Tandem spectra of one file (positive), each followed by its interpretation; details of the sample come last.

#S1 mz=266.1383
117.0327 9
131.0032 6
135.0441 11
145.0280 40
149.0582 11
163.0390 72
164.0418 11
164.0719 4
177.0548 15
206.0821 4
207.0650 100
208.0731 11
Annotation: Tentatively Caffeoylcholine, C[N+](C)(C)CCOC(=O)C=Cc1ccc(O)c(O)c1 (C14H20NO4, [M]+). Likely class: Cinnamic acids and derivatives. (p = 0.68). It comes off at 100 s.
Chance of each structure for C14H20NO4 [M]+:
  Caffeoylcholine, C[N+](C)(C)CCOC(=O)C=Cc1ccc(O)c(O)c1: 68%
  not listed: 32%
Peak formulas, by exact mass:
  117.0327 = C8H5O+
  135.0441 = C8H7O2+
  145.0280 = C9H5O2+
  163.0390 = C9H7O3+
  177.0548 = C10H9O3+ (C4H11NO lost)
  207.0650 = C11H11O4+ (C3H9N lost)
  208.0731 = C11H12O4+•

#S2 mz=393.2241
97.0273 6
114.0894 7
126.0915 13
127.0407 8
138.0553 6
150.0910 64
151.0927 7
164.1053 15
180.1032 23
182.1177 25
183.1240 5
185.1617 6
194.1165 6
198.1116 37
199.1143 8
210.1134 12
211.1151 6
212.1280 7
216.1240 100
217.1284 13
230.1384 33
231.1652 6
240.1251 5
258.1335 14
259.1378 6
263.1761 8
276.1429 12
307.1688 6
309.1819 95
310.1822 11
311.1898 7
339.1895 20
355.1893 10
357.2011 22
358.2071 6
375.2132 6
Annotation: Ion C17H33N2O8+, likely [M+H]+ of C17H32N2O8; structure open. It comes off at 116 s.

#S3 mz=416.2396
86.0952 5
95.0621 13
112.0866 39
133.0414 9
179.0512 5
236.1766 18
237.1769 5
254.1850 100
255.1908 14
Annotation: Ion C19H34N3O7+, likely [M+H]+ of C19H33N3O7; structure open. It comes off at 157 s.

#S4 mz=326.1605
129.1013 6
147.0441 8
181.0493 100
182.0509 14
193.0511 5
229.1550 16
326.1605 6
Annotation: Tentative formulas, best first: C16H24NO6+, score 0.17. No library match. It comes off at 167 s.

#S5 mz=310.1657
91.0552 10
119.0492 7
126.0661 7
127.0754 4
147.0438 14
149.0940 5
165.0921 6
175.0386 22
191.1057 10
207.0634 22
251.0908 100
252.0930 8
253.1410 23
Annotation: Best ion formula, uncertain: C16H24NO5+. The call may need more than this one scan. (p = 0.56). It comes off at 170 s.
Peak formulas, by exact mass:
  119.0492 = C8H7O+
  127.0754 = C7H11O2+
  147.0438 = C9H7O2+
  191.1057 = C12H15O2+
  251.0908 = C13H15O5+ (C3H9N lost)

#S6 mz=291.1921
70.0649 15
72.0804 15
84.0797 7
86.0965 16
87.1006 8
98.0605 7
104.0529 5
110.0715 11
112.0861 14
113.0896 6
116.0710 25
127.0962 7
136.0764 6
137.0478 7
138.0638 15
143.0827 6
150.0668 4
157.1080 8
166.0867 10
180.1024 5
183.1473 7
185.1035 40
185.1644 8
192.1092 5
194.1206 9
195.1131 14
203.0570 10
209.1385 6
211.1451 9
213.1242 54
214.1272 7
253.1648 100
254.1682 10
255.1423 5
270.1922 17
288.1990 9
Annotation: By mass alone: 157.1080 C6H13N4O+, 116.0710 C5H10NO2+, 110.0715 C5H8N3+, 98.0605 C5H8NO+, 86.0965 C5H12N+, 72.0804 C4H10N+, 70.0649 C4H8N+. Often a marker: 86.0965 (leucine or isoleucine immonium), 70.0649 (proline immonium); isomers are possible. No confident formula. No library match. It comes off at 195 s.

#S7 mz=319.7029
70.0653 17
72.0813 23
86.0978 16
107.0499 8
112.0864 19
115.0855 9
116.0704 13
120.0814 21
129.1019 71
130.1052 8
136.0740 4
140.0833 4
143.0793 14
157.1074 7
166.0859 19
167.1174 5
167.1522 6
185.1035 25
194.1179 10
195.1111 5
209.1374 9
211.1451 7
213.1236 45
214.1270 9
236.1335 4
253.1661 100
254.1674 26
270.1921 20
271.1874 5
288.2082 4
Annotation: By mass alone: 116.0704 C5H10NO2+, 112.0864 C5H10N3+, 70.0653 C4H8N+. Often a marker: 70.0653 (proline immonium); isomers are possible. No confident formula. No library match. It comes off at 206 s.

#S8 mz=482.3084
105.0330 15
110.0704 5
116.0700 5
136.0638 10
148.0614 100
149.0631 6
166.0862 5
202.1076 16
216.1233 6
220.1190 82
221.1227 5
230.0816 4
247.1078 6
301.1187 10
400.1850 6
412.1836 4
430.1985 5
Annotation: By mass alone: 148.0614 C6H6N5+, 116.0700 C5H10NO2+. No confident formula. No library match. It comes off at 207 s.

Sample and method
Source given for the study: food metagenome
Instrument: maXis
Run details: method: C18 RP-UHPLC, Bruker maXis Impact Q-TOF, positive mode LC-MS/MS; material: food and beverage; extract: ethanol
Title: Global Foodomics dataset 3500
